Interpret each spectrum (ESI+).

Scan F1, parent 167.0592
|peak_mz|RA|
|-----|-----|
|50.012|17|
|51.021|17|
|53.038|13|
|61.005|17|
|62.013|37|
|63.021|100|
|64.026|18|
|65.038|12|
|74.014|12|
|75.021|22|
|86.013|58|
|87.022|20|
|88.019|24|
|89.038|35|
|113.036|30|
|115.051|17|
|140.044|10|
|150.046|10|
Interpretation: Ion formula probably C11H7N2+. Another ion of the same compound would help confirm this. Retention 1.8 min.

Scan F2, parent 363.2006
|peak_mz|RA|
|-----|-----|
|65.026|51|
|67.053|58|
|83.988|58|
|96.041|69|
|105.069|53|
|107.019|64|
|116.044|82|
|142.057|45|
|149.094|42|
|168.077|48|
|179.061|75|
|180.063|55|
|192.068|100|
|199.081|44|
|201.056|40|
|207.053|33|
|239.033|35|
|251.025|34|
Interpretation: Ion formula probably C18H27N4O4+. Another ion of the same compound would help confirm this. Retention 1.8 min.
Fragment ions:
- m/z 67.053 C5H7+
- m/z 105.069 C8H9+
- m/z 116.044 C3H6N3O2+
- m/z 168.077 C7H10N3O2+
- m/z 179.061 C12H7N2+
- m/z 199.081 C7H11N4O3+
- m/z 201.056 C12H9O3+

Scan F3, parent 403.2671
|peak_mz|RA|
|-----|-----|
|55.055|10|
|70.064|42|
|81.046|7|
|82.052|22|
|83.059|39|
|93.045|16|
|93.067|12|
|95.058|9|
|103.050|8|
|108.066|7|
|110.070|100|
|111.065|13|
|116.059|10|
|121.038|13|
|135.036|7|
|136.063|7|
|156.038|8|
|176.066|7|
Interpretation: Small ions: 111.065 C4H7N4+, 81.046 C4H5N2+, 70.064 C4H8N+, 55.055 C4H7+. Retention 1.6 min.

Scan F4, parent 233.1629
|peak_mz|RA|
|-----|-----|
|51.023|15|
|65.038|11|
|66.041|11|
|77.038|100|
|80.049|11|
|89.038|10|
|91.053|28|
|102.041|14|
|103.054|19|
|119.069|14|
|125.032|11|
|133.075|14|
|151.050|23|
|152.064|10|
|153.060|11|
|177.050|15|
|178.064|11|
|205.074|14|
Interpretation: Small ions: 89.038 C7H5+. Tentative formulas, best first: C14H21N2O+ (score 0.09, explains 50%). Retention 1.5 min.

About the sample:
Species: Antarctic bacteria
MS platform: Agilent QTOF
Medium: M1
Treatment: lipopolysaccharide (LPS)
Project: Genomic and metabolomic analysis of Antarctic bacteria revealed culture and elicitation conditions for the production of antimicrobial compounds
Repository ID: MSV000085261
